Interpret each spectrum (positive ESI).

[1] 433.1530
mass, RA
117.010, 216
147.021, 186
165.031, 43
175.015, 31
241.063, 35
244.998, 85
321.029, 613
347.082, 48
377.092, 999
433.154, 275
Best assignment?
Best ion formula, uncertain: C19H31O7P2+. It comes off at 7.6 min.
Ranked candidates for C19H30O7P2 [M+H]+: CC(C)(C)c1ccc(OP2(=O)OCC3(COP(=O)(O)C3)CO2)c(C(C)(C)C)c1 (in silico): 16%; none of these: 84%
Assigned peaks: 433.154 C19H31O7P2+ precursor; 377.092 C15H23O7P2+ loss of C4H8; 347.082 C14H21O6P2+ loss of C5H10O; 321.029 C11H15O7P2+; 244.998 C5H11O7P2+; 165.031 C5H10O4P+; 147.021 C5H8O3P+

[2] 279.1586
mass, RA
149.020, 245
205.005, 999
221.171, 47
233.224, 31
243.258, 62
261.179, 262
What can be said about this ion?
Ion formula C16H23O4+; adduct and structure open. This scan alone may not settle the call. Some main peaks are unassigned, so the spectrum may be mixed. It comes off at 7.6 min.

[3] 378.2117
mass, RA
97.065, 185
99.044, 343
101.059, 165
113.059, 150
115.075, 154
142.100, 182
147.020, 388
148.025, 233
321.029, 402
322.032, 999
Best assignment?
Best ion formula, uncertain: C17H32NO8+. This spectrum alone may not be enough to confirm it. It comes off at 7.7 min.

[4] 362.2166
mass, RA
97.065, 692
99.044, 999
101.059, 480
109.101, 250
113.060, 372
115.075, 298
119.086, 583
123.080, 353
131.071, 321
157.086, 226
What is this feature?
Likely formula C17H28O7 ([M+NH4]+, ion C17H32NO7+). It comes off at 7.7 min.
Assigned peaks: 157.086 C8H13O3+; 131.071 C6H11O3+; 123.080 C8H11O+; 119.086 C9H11+; 115.075 C6H11O2+; 113.060 C6H9O2+; 109.101 C8H13+; 101.059 C5H9O2+; 99.044 C5H7O2+; 97.065 C6H9O+

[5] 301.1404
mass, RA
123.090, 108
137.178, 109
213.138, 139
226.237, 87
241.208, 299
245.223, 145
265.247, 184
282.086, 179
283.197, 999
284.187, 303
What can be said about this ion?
Ion formula C16H22NaO4+; adduct and structure open. This ion alone may not settle the call. Some main peaks are unassigned, so the spectrum may be mixed. It comes off at 7.7 min.

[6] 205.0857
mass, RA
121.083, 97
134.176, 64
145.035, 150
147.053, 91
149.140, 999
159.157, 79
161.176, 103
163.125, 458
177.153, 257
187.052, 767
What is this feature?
Best ion formula, uncertain: C12H13O3+. This scan alone may not settle the call. Some main peaks are unassigned, so the spectrum may be mixed. It comes off at 7.7 min.

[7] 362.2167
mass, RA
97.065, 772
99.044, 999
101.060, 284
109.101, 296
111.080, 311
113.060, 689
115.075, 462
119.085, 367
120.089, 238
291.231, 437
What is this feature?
Likely formula C17H28O7 ([M+NH4]+, ion C17H32NO7+). It comes off at 7.8 min.
Assigned peaks: 119.085 C9H11+; 115.075 C6H11O2+; 113.060 C6H9O2+; 111.080 C7H11O+; 109.101 C8H13+; 101.060 C5H9O2+; 99.044 C5H7O2+; 97.065 C6H9O+

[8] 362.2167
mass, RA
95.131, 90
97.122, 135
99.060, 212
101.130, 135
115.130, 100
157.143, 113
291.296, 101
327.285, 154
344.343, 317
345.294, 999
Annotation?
Ion formula C17H32NO7+; adduct and structure open. This scan alone may not settle the call. Some main peaks are unassigned, so the spectrum may be mixed. It comes off at 7.8 min.

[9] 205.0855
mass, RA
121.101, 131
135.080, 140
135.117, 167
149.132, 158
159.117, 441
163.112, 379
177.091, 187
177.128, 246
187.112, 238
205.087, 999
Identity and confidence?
Best ion formula, uncertain: C12H13O3+. This scan alone may not settle the call. It comes off at 7.9 min.

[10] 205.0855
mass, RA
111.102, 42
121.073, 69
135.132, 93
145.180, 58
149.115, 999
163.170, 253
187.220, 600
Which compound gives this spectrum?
Best ion formula, uncertain: C12H13O3+. This scan alone may not settle the call. Some main peaks are unassigned, so the spectrum may be mixed. It comes off at 7.9 min.

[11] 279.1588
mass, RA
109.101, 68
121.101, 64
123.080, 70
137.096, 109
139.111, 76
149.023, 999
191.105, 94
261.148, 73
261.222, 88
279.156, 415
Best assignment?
Likely formula C16H22O4 ([M+H]+, ion C16H23O4+). Class: Benzene and substituted derivatives. It comes off at 7.9 min.
Ranked candidates for C16H22O4 [M+H]+: Dibutyl phthalate, CCCCOC(=O)c1ccccc1C(=O)OCCCC: 20%; Diisobutyl phthalate, CC(C)COC(=O)c1ccccc1C(=O)OCC(C)C: 7%; Di-tert-butyl phthalate, CC(C)(C)OC(=O)c1ccccc1C(=O)OC(C)(C)C: 7%; Octyl hydrogen phthalate, CCCCCCCCOC(=O)c1ccccc1C(=O)O: 4%; di-sec-butyl phthalate, CCC(C)OC(=O)c1ccccc1C(=O)OC(C)CC: 3%; none of these: 59%
Assigned peaks: 279.156 C16H23O4+ precursor; 261.148 C16H21O3+ loss of H2O; 149.023 C8H5O3+; 139.111 C9H15O+; 137.096 C9H13O+; 123.080 C8H11O+; 121.101 C9H13+; 109.101 C8H13+

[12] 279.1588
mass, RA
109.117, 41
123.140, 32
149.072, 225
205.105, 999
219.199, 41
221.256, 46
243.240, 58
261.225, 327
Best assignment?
Ion formula C16H23O4+; adduct and structure open. This scan alone may not settle the call. Some main peaks are unassigned, so the spectrum may be mixed. It comes off at 7.9 min.

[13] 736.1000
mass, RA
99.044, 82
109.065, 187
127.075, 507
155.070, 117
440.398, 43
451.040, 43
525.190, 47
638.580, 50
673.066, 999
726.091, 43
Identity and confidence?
Low-mass fragments fit 127.075 C7H11O2+, 109.065 C7H9O+, 99.044 C5H7O2+. Formula candidates: C30H26NO21+, score 0.09. It comes off at 8.0 min.

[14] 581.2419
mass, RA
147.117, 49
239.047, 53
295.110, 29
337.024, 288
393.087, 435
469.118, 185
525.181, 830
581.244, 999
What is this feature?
Precursor loses C4H8 to 525.181. Low-mass fragments fit 147.117 C11H15+. Formula candidates: C29H43O8P2+, score 0.16. It comes off at 8.0 min.

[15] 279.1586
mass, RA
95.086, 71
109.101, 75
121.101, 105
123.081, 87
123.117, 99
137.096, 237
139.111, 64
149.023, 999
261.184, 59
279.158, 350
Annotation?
Likely formula C16H22O4 ([M+H]+, ion C16H23O4+). It comes off at 8.1 min.
Ranked candidates for C16H22O4 [M+H]+: Dibutyl phthalate, CCCCOC(=O)c1ccccc1C(=O)OCCCC: 20%; Diisobutyl phthalate, CC(C)COC(=O)c1ccccc1C(=O)OCC(C)C: 4%; none of these: 76%
Assigned peaks: 279.158 C16H23O4+ precursor; 149.023 C8H5O3+; 139.111 C9H15O+; 137.096 C9H13O+; 123.117 C9H15+; 123.081 C8H11O+; 121.101 C9H13+; 109.101 C8H13+; 95.086 C7H11+

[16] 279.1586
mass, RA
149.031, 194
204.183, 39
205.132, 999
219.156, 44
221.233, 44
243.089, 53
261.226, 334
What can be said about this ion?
Ion formula C16H23O4+; adduct and structure open. This scan alone may not settle the call. Some main peaks are unassigned, so the spectrum may be mixed. It comes off at 8.1 min.

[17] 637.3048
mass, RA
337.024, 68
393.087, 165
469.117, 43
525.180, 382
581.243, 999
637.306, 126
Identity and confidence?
Best ion formula, uncertain: C33H51O8P2+. This ion alone may not settle the call. It comes off at 8.2 min.
Assigned peaks: 637.306 C33H51O8P2+ precursor; 581.243 C29H43O8P2+ loss of C4H8; 525.180 C25H35O8P2+; 469.117 C21H27O8P2+; 393.087 C15H23O8P2+; 337.024 C11H15O8P2+

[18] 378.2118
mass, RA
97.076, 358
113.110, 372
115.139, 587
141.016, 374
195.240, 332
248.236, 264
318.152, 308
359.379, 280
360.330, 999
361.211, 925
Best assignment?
Low-mass fragments fit 97.076 C5H9N2+. It comes off at 8.2 min.

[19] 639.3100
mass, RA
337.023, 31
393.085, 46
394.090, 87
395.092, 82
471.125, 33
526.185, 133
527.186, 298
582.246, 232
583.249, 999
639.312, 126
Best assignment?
Precursor loses C4H8 to 583.249. Formula candidates: C31H47N2O12+, score 0.10. It comes off at 8.2 min.

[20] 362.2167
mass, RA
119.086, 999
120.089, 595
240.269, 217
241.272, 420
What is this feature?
Ion formula C17H32NO7+; adduct and structure open. This scan alone may not settle the call. It comes off at 8.2 min.

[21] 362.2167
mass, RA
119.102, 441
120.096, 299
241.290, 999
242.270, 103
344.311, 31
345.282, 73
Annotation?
Ion formula C17H32NO7+; adduct and structure open. This scan alone may not settle the call. Some main peaks are unassigned, so the spectrum may be mixed. It comes off at 8.2 min.

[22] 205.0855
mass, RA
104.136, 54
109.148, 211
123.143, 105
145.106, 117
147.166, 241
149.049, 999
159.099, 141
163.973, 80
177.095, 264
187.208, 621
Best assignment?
Best ion formula, uncertain: C12H13O3+. This scan alone may not settle the call. Some main peaks are unassigned, so the spectrum may be mixed. It comes off at 8.2 min.

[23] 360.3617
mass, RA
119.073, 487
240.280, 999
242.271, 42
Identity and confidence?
Best ion formula, uncertain: C25H46N+. It comes off at 8.3 min.

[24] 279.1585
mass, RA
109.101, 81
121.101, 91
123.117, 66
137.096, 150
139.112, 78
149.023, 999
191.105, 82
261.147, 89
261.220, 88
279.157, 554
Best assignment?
Likely formula C16H22O4 ([M+H]+, ion C16H23O4+). Class: Benzene and substituted derivatives. It comes off at 8.3 min.
Ranked candidates for C16H22O4 [M+H]+: Dibutyl phthalate, CCCCOC(=O)c1ccccc1C(=O)OCCCC: 30%; Diisobutyl phthalate, CC(C)COC(=O)c1ccccc1C(=O)OCC(C)C: 7%; Octyl hydrogen phthalate, CCCCCCCCOC(=O)c1ccccc1C(=O)O: 7%; MEHP, CCCCC(CC)COC(=O)c1ccccc1C(=O)O: 6%; Di-tert-butyl phthalate, CC(C)(C)OC(=O)c1ccccc1C(=O)OC(C)(C)C: 3%; none of these: 47%
Assigned peaks: 279.157 C16H23O4+ precursor; 149.023 C8H5O3+; 139.112 C9H15O+; 137.096 C9H13O+; 123.117 C9H15+; 121.101 C9H13+; 109.101 C8H13+

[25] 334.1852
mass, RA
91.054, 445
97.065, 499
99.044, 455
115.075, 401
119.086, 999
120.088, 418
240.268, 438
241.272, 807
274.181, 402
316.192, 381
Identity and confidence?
Low-mass fragments fit 119.086 C9H11+, 115.075 C6H11O2+, 99.044 C5H7O2+, 97.065 C6H9O+, 91.054 C7H7+. Possible markers: 91.054 (benzyl or tropylium). It comes off at 8.3 min.

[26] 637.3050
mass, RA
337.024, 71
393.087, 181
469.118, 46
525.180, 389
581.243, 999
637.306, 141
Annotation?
Best ion formula, uncertain: C33H51O8P2+. This ion alone may not settle the call. It comes off at 8.3 min.
Assigned peaks: 637.306 C33H51O8P2+ precursor; 581.243 C29H43O8P2+ loss of C4H8; 525.180 C25H35O8P2+; 469.118 C21H27O8P2+; 393.087 C15H23O8P2+; 337.024 C11H15O8P2+

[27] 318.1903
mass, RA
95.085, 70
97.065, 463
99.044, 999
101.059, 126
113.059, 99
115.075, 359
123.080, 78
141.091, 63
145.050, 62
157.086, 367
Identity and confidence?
Likely formula C15H24O6 ([M+NH4]+, ion C15H28NO6+). It comes off at 8.3 min.
Ranked candidates for C15H24O6 [M+NH4]+: CC=COC1C(C2COC(C)(C)O2)OC2OC(C)(C)OC21: 11%; none of these: 89%
Assigned peaks: 157.086 C8H13O3+; 145.050 C6H9O4+; 141.091 C8H13O2+; 123.080 C8H11O+; 115.075 C6H11O2+; 113.059 C6H9O2+; 101.059 C5H9O2+; 99.044 C5H7O2+; 97.065 C6H9O+; 95.085 C7H11+

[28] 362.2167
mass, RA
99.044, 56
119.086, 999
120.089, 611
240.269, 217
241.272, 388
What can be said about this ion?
Best ion formula, uncertain: C17H32NO7+. This spectrum alone may not be enough to confirm it. It comes off at 8.4 min.

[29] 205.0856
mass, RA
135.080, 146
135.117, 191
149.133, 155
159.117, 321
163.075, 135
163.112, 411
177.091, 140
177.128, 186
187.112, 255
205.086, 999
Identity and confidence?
Best ion formula, uncertain: C12H13O3+. This scan alone may not settle the call. It comes off at 8.4 min.

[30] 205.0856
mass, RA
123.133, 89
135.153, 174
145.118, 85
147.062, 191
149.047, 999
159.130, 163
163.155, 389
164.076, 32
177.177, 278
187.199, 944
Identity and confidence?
Best ion formula, uncertain: C12H13O3+. This scan alone may not settle the call. Some main peaks are unassigned, so the spectrum may be mixed. It comes off at 8.4 min.

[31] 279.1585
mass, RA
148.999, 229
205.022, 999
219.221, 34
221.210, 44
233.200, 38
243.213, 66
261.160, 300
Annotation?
Ion formula C16H23O4+; adduct and structure open. This scan alone may not settle the call. Some main peaks are unassigned, so the spectrum may be mixed. It comes off at 8.4 min.

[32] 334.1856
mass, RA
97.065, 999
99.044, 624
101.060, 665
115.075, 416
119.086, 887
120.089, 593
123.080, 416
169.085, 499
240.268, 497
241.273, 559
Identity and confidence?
Best ion formula, uncertain: C15H28NO7+. This spectrum alone may not be enough to confirm it. It comes off at 8.4 min.
Assigned peaks: 123.080 C8H11O+; 119.086 C9H11+; 115.075 C6H11O2+; 101.060 C5H9O2+; 99.044 C5H7O2+; 97.065 C6H9O+

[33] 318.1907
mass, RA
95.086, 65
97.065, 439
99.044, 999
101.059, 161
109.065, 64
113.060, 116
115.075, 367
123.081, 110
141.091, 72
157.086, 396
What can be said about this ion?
Likely formula C15H24O6 ([M+NH4]+, ion C15H28NO6+). It comes off at 8.5 min.
Ranked candidates for C15H24O6 [M+NH4]+: CC=COC1C(C2COC(C)(C)O2)OC2OC(C)(C)OC21: 11%; none of these: 89%
Assigned peaks: 157.086 C8H13O3+; 141.091 C8H13O2+; 123.081 C8H11O+; 115.075 C6H11O2+; 113.060 C6H9O2+; 109.065 C7H9O+; 101.059 C5H9O2+; 99.044 C5H7O2+; 97.065 C6H9O+; 95.086 C7H11+

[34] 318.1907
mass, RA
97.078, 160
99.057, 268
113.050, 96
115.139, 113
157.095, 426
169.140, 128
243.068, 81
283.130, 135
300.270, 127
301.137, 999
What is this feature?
Ion formula C15H28NO6+; adduct and structure open. This scan alone may not settle the call. Some main peaks are unassigned, so the spectrum may be mixed. It comes off at 8.5 min.

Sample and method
Species: Homo sapiens
Acquired on: LTQ Orbitrap Velos
Material: hepatocarcinoma cell line cells
Method: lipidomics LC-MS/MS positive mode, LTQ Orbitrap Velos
Treatment: Ebola virus infection
Extract: chloroform/methanol lipid phase (MPLEx)
Time: 72 h
Data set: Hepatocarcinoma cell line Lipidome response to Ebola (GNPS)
Tags: omics, lipidomics, Ebola
